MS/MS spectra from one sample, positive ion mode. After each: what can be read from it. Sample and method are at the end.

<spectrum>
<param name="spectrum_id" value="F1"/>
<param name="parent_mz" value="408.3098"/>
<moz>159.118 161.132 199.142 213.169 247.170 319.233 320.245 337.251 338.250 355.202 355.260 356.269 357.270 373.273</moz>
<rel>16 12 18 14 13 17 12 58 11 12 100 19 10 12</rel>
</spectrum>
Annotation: Ion formula probably C24H42NO4+. Eluted at 5.3 min.

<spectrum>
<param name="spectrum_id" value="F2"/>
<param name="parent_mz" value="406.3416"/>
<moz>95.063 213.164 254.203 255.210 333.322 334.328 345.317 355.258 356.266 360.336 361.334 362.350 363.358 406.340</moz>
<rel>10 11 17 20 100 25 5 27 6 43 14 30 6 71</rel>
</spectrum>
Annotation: Ion C24H44N3O2+, likely [M+H]+ of C24H43N3O2; structure open. Eluted at 5.4 min.

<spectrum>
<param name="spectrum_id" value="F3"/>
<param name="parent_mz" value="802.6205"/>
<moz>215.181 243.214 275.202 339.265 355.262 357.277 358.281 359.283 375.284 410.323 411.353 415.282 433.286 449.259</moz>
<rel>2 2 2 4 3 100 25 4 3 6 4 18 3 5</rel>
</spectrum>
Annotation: Ion formula probably C48H84NO8+. Another ion of the same compound would help confirm this. Eluted at 5.6 min.
Peak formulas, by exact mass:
m/z 357.277 C24H37O2+
m/z 410.323 C24H44NO4+
m/z 415.282 C26H39O4+
m/z 449.259 C25H37O7+

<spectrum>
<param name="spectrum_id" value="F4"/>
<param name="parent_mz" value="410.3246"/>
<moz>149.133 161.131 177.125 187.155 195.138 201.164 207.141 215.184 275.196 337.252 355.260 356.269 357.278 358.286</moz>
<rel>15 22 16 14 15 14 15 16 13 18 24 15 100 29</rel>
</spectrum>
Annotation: Ion C24H44NO4+, likely [M+NH4]+ of C24H40O4; structure open. Eluted at 5.7 min.
Peak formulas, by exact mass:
m/z 149.133 C11H17+
m/z 195.138 C12H19O2+
m/z 201.164 C15H21+
m/z 207.141 C13H19O2+
m/z 357.278 C24H37O2+ (loss of 2 H2O + NH3)

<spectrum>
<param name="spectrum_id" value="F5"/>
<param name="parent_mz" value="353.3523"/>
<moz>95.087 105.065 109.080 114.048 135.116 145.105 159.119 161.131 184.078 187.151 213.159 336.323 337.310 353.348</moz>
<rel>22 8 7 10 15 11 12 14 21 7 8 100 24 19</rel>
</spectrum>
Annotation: Ion formula probably C22H45N2O+. Eluted at 5.7 min.

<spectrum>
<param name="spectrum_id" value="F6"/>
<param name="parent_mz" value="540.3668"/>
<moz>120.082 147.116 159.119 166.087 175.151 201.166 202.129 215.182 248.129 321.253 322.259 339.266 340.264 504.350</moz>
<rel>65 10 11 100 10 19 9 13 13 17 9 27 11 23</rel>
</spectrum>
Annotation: [M+H]+ of C33H49NO5; best candidate, uncertain: Phe-DCA, CC(CCC(=O)NC(Cc1ccccc1)C(=O)O)C1CCC2C3CCC4CC(O)CCC4(C)C3CC(O)C12C. Eluted at 5.8 min.
Ranked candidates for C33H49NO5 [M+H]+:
Phe-DCA, CC(CCC(=O)NC(Cc1ccccc1)C(=O)O)C1CCC2C3CCC4CC(O)CCC4(C)C3CC(O)C12C (0.69)
Phenylalanine conjugated chenodeoxycholic acid, CC(CCC(=O)NC(Cc1ccccc1)C(=O)O)C1CCC2C3C(O)CC4CC(O)CCC4(C)C3CCC12C (0.04)
something else (0.27)
Peak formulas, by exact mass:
m/z 120.082 C8H10N+
m/z 147.116 C11H15+
m/z 159.119 C12H15+
m/z 166.087 C9H12NO2+
m/z 201.166 C15H21+
m/z 215.182 C16H23+
m/z 248.129 C14H18NO3+
m/z 322.259 C16H36NO5+
m/z 339.266 C24H35O+
m/z 340.264 C23H34NO+
m/z 504.350 C33H46NO3+ (loss of 2 H2O)

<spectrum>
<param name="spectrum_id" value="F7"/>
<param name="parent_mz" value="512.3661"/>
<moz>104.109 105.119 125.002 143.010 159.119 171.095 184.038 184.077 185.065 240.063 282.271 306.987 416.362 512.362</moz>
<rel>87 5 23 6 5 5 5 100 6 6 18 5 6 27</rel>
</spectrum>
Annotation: Ion C25H55NO7P+, likely [M+H]+ of C25H54NO7P; structure open. Eluted at 5.8 min.

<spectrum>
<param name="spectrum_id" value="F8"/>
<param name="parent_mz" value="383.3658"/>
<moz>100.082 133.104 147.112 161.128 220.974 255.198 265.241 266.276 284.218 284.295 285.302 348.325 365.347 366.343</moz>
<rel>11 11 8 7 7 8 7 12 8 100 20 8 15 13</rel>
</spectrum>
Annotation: Neutral losses: NH3 to 366.343. Ranked ion formulas (unconfirmed): C23H47N2O2+ (55% of fragment height). If right, neutral C23H46N2O2, [M+H]+. Assuming C23H47N2O2+: main product ions: 348.325 C23H42NO+, 284.295 C18H38NO+, 161.128 C7H17N2O2+, 147.112 C6H15N2O2+. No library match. Eluted at 5.9 min.

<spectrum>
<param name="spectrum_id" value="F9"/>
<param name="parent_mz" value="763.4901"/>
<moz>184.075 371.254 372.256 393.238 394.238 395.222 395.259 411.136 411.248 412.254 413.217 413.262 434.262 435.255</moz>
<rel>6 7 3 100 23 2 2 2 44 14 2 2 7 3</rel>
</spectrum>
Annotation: Ion formula probably C48H68NaO6+. Eluted at 6.1 min.
Peak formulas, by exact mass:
m/z 371.254 C22H36NaO3+
m/z 393.238 C24H34NaO3+
m/z 411.248 C24H36NaO4+

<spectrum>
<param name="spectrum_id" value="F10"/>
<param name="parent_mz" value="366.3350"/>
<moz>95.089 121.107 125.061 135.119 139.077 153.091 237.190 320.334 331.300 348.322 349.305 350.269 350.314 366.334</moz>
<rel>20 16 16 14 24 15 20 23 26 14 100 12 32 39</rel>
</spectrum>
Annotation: Neutral losses: H2O + NH3 to 331.300, CH2O2 to 320.334. No formula scored well. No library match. Eluted at 6.3 min.

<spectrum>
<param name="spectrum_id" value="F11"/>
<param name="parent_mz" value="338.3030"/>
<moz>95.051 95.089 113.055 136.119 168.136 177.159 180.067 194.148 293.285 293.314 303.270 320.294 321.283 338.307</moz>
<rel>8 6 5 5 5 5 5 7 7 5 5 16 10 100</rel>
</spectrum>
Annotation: Ion formula probably C21H40NO2+. Eluted at 7.4 min.
Peak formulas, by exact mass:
m/z 95.051 C6H7O+
m/z 293.285 C20H37O+ (loss of CH3NO)
m/z 303.270 C21H35O+ (loss of H2O + NH3)
m/z 320.294 C21H38NO+ (loss of H2O)
m/z 321.283 C21H37O2+ (loss of NH3)
m/z 338.307 precursor

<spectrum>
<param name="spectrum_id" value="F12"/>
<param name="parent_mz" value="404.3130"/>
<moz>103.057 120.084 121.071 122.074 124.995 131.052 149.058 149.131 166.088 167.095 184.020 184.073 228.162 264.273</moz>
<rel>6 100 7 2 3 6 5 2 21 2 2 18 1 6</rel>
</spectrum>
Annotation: Composition C25H42NO3+; not identified further. A better scan would help confirm this. Much of the strong signal is not assigned to this ion. Eluted at 7.4 min.

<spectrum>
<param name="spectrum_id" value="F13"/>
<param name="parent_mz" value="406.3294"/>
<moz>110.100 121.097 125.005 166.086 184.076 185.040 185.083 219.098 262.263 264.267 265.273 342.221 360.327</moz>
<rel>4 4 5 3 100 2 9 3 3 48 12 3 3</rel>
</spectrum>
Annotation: Ranked ion formulas (unconfirmed): C25H44NO3+ (67% of fragment height). If right, neutral C25H43NO3, [M+H]+. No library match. Eluted at 7.7 min.

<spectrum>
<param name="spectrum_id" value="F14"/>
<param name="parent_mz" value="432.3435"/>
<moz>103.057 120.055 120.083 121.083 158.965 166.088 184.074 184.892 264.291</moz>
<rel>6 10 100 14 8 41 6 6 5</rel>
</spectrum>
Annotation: Ion formula probably C27H46NO3+. A better scan would help confirm this. Much of the strong signal is not assigned to this ion. Eluted at 7.9 min.

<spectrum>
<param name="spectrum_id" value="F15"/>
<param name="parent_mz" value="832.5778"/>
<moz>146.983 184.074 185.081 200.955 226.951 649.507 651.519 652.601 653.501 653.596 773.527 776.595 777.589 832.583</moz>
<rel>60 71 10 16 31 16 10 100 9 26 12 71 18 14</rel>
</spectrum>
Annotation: Probably PC 40:7, C48H82NO8P, as [M+H]+. A better scan would help confirm this. Eluted at 8.5 min.
Peak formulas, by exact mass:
m/z 146.983 C4H4O4P+
m/z 184.074 C5H15NO4P+
m/z 185.081 C9H13O4+
m/z 776.595 C46H83NO6P+ (loss of C2O2)
m/z 777.589 C46H82O7P+ (loss of C2HNO)
m/z 832.583 precursor

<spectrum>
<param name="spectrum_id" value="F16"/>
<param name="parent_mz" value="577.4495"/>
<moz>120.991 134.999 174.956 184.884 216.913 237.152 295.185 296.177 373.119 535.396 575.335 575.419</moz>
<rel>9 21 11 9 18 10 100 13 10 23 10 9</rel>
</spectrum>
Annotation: Ion formula probably C35H61O6+. A better scan would help confirm this. Eluted at 9.1 min.

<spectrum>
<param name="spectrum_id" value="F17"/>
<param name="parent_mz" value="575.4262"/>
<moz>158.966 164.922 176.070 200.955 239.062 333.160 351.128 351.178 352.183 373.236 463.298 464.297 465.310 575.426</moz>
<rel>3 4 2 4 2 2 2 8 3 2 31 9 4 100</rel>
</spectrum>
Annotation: Ion formula probably C33H60NaO6+. A better scan would help confirm this. Eluted at 9.3 min.

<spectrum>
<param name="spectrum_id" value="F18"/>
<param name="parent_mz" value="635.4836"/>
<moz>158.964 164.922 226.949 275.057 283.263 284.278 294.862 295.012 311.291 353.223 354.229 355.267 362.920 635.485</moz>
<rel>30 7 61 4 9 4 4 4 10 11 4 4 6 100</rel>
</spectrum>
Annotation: Ion formula probably C36H68NaO7+. A better scan would help confirm this. Much of the strong signal is not assigned to this ion. Eluted at 9.3 min.

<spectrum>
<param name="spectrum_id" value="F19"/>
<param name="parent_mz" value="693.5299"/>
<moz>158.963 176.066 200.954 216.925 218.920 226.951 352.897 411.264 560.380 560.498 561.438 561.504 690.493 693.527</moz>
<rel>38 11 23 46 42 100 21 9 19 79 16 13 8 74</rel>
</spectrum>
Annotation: Reads as inorganic or metal-containing ion. A better scan would help confirm this. Eluted at 9.5 min.

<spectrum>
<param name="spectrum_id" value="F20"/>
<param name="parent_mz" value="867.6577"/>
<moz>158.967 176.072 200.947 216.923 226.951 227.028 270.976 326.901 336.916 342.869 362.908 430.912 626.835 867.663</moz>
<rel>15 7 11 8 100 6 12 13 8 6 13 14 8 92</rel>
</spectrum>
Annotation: Ion formula probably C49H92N2O8P+. Eluted at 9.9 min.
Peak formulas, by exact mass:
m/z 176.072 C10H10NO2+
m/z 867.663 precursor

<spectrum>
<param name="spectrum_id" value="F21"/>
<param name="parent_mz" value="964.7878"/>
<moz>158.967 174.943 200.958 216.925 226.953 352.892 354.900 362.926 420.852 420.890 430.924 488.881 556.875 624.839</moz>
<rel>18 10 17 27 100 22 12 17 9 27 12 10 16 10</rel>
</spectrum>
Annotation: Probably not a sample metabolite as such: salt cluster ion, C13H13O26ClNa15+. A better scan would help confirm this. Eluted at 10.0 min.

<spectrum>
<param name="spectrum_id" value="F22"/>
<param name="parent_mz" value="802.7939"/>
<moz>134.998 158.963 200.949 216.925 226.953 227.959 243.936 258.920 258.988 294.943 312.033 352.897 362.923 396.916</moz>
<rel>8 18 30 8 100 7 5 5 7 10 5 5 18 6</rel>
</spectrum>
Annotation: Probably not a sample metabolite as such: salt cluster ion, C9H13O20Cl2Na11K+. Eluted at 10.0 min.

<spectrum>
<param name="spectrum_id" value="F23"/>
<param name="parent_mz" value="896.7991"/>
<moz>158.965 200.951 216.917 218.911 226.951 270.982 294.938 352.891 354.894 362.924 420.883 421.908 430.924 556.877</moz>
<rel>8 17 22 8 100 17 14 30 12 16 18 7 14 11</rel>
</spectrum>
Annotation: Probably not a sample metabolite as such: salt cluster ion, C12H12O24ClNa14+. A better scan would help confirm this. Eluted at 10.8 min.

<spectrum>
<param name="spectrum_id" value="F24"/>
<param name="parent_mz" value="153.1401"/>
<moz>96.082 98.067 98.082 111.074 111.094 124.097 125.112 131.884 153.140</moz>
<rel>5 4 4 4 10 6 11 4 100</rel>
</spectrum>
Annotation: Composition C9H17N2+; not identified further. Eluted at 12.1 min.

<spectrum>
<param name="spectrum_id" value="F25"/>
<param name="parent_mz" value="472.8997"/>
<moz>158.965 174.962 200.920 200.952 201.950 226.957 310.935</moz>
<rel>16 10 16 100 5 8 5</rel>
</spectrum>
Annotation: Reads as inorganic or metal-containing ion. Eluted at 12.3 min.

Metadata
Source given for the study: animalia
Instrument: maXis
Preparation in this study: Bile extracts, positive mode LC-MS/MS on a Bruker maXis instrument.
Material: bile
Method: positive mode LC-MS/MS, maXis
Title: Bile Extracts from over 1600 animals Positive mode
